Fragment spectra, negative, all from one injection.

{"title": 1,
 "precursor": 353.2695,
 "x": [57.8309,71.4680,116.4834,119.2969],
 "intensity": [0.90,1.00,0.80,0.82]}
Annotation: Tentative composition C21H37O4-. Another ion of the same compound would help confirm this. The spectrum may be mixed. tR 4.6 min. Collision energy 30.

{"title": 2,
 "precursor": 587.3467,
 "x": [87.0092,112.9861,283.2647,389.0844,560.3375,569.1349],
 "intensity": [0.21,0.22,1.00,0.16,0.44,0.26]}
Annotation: Neutral losses: HCN to 560.3375. tR 4.0 min. Collision energy 30.

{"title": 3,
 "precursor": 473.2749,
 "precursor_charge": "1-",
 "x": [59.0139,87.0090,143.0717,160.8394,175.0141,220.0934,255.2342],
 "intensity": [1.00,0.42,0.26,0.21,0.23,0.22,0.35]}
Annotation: No annotation. The spectrum may be mixed. tR 4.9 min. Collision energy 30.

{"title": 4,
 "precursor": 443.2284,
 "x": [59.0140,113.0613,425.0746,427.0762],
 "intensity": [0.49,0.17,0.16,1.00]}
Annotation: Tentative composition C22H35O9-. Another ion of the same compound would help confirm this. Some main peaks are unassigned, so the spectrum may be mixed. The spectrum may be mixed. tR 2.2 min. Collision energy 30.

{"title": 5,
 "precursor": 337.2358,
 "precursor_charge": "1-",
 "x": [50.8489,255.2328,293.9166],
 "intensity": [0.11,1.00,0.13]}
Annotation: Tentative composition C18H34NaO4-. Another ion of the same compound would help confirm this. Confidence 0.71. tR 5.2 min. Collision energy 30.
Peak formulas, by exact mass: 255.2328 = C16H31O2- loss of C2H3NaO2

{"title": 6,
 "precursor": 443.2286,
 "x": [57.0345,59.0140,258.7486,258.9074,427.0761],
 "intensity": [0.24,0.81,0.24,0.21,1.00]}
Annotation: No annotation. The spectrum may be mixed. tR 4.0 min. Collision energy 30.

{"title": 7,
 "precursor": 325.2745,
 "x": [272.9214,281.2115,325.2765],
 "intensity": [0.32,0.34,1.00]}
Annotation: Tentative composition C20H37O3-. A better scan would help confirm this. Confidence 0.89. The spectrum may be mixed. tR 2.9 min. Collision energy 30.
Peak formulas, by exact mass: 325.2765 = C20H37O3- (precursor); 281.2115 = C17H29O3- loss of C3H8

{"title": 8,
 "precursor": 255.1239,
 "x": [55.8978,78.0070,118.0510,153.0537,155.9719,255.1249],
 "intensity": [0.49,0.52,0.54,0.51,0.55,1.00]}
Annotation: Tentative composition C13H19O5-. A better scan would help confirm this. The spectrum may be mixed. tR 5.9 min. Collision energy 30.

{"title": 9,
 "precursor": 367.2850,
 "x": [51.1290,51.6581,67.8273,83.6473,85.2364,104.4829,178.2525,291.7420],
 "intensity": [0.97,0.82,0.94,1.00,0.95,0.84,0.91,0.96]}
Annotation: Tentative composition C22H39O4-. A better scan would help confirm this. The spectrum may be mixed. tR 3.8 min. Collision energy 30.

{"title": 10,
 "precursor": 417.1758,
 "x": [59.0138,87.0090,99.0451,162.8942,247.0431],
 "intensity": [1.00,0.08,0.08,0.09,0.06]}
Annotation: No annotation. The spectrum may be mixed. tR 4.9 min. Collision energy 30.

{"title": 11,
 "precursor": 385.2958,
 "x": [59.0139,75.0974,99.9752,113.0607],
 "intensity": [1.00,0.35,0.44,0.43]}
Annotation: Tentative composition C22H41O5-. Another ion of the same compound would help confirm this. Confidence 0.74. The spectrum may be mixed. tR 4.6 min. Collision energy 30.
Peak formulas, by exact mass: 113.0607 = C6H9O2-; 59.0139 = C2H3O2-

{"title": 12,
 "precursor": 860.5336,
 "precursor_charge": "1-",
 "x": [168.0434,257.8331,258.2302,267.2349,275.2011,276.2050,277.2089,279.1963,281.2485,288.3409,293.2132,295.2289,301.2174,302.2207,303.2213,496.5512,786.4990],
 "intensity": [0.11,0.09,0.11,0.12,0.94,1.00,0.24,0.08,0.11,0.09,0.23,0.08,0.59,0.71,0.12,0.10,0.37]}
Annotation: Tentative composition C48H77NO10P-. The selected precursor is its M+2 isotope peak. tR 6.0 min. Collision energy 30.

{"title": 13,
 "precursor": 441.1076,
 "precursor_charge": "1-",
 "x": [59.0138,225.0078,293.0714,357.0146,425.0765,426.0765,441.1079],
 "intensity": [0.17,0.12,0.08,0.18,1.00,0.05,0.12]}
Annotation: Tentative formulas, best first: C17H21N4O8S-, score 0.40. tR 3.9 min. Collision energy 30.

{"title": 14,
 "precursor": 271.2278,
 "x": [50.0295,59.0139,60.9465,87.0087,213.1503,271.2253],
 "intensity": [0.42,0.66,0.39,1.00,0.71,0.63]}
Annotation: Tentative composition C16H31O3-. Confidence 0.85. The spectrum may be mixed. tR 4.7 min. Collision energy 30.
Peak formulas, by exact mass: 271.2253 = C16H31O3- (precursor); 213.1503 = C12H21O3- loss of C4H10; 87.0087 = C3H3O3-; 59.0139 = C2H3O2-

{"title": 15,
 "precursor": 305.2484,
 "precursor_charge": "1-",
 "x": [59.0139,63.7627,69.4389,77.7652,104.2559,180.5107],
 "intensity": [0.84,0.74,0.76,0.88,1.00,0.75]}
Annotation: The ion is C20H33O2-. A better scan would help confirm this. Some main peaks are unassigned, so the spectrum may be mixed. tR 4.7 min. Collision energy 30.

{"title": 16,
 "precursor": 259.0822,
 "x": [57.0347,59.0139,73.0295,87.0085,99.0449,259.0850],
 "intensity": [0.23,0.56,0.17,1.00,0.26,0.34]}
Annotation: Unknown. The spectrum may be mixed. tR 3.7 min. Collision energy 30.

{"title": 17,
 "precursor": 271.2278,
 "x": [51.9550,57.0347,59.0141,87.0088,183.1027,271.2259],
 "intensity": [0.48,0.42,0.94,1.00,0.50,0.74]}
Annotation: The ion is C16H31O3-. A better scan would help confirm this. Confidence 0.90. The spectrum may be mixed. tR 3.9 min. Collision energy 30.
Peak formulas, by exact mass: 271.2259 = C16H31O3- (precursor); 87.0088 = C3H3O3-; 59.0141 = C2H3O2-; 57.0347 = C3H5O-

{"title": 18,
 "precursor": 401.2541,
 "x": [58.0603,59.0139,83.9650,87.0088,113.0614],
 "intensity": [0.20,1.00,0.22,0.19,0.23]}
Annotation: Tentative composition C21H37O7-. Confidence 0.76. The spectrum may be mixed. tR 4.3 min. Collision energy 30.
Peak formulas, by exact mass: 113.0614 = C6H9O2-; 87.0088 = C3H3O3-; 59.0139 = C2H3O2-

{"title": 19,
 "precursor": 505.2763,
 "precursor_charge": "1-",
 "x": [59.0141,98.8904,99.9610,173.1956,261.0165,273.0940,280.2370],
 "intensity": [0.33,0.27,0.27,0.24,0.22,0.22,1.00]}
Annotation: Tentative composition C24H43NO8P-. The selected precursor is its M+1 isotope peak. The spectrum may be mixed. tR 2.8 min. Collision energy 30.

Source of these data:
Acquired on: Thermo Orbitrap ID-X Tribrid
Sample metadata: run type: pooled QC; method: negative mode lipidomics, C18; chromatography: Reversed phase; Thermo Accucore Vanquish C18+ UHPLC (100 x 2.1mm, 1.5um); material: Worms
Study: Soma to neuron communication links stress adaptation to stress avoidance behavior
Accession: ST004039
